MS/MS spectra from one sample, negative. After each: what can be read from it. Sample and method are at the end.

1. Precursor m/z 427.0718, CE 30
vs, > 70 %: 191.0560 [C7H11O6-] / 209.0274 [C10H9O3S-]
s, 30–70 %: 161.0242 [C9H5O3-]
m, 10–30 %: 173.0438 / 235.0058 [C11H7O4S- loss of C7H12O6] / 427.0672 [C18H19O10S- (precursor)]
ID: Ion C18H19O10S-, likely [M-H]- of C18H20O10S; structure open. A better scan would help confirm this. Estimated probability 0.86. RT 3.5 min.

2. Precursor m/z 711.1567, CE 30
vs, > 70 %: 191.0559 [C7H11O6-]
s, 30–70 %: 353.0874 [C16H17O9-]
w, ≤ 10 %: 269.0821 [C16H13O4-] / 375.0728 [C18H15O9-]
ID: Ion C34H31O17-, likely [M-H]- of C34H32O17; structure open. Estimated probability 0.71. RT 3.5 min.

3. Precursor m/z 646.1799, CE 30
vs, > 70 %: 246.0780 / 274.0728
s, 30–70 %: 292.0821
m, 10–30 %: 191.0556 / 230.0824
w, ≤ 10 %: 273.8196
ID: Ranked ion formulas (unconfirmed): C30H32NO15- 0.58. The first would be C30H33NO15 as [M-H]-. Assuming C30H32NO15-: fragment formulas: 292.0821 C14H14NO6-, 274.0728 C14H12NO5-, 246.0780 C13H12NO4-, 230.0824 C13H12NO3-, 191.0556 C7H11O6-. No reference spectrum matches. RT 3.5 min.

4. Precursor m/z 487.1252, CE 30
vs, > 70 %: 191.0555 [C7H11O6-]
s, 30–70 %: 269.0814 [C16H13O4-]
m, 10–30 %: 295.0631
ID: Tentative composition C24H23O11-. Estimated probability 0.81. RT 3.5 min.

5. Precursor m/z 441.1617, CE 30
vs, > 70 %: 101.0604 [C5H9O2-] / 173.0450 [C7H9O5-]
s, 30–70 %: 324.9486
ID: Tentative composition C17H29O13-. Estimated probability 0.83. RT 3.5 min.
Possible structures for C16H28O11 [M+HCOO]- (probability): 28% CCC(C)C(=O)OC1OC(COC2OCC(O)C(O)C2O)C(O)C(O)C1O | 72% other

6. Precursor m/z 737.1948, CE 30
vs, > 70 %: 339.0521 [C18H11O7-] / 513.1033 [C25H21O12-]
s, 30–70 %: 191.0546 / 321.0400 / 705.1688 [C32H33O18- loss of CH4O]
m, 10–30 %: 737.1937 [C33H37O19- (precursor)] / 737.2057
ID: Ion C33H37O19-, likely [M-H]- of C33H38O19; structure open. Estimated probability 0.82. RT 3.4 min.

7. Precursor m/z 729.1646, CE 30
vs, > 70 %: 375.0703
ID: Composition C32H34NaO18-; not identified further. Another ion of the same compound would help confirm this. Estimated probability 0.98. RT 3.5 min.

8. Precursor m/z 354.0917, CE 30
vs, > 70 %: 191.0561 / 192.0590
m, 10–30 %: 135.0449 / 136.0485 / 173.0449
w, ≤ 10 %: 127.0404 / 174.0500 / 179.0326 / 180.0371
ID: Composition C16H17O9-; not identified further. The selected precursor is its M+1 isotope peak. Estimated probability 0.98. RT 3.5 min.

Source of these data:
Organism or sample type: Ipomoea batatas
MS platform: Shimadzu LCMS-9030
Strain: Jane
Material: leaves
Method: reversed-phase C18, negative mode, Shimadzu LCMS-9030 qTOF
Extract: 80% methanol
This injection: number: 4
Dataset: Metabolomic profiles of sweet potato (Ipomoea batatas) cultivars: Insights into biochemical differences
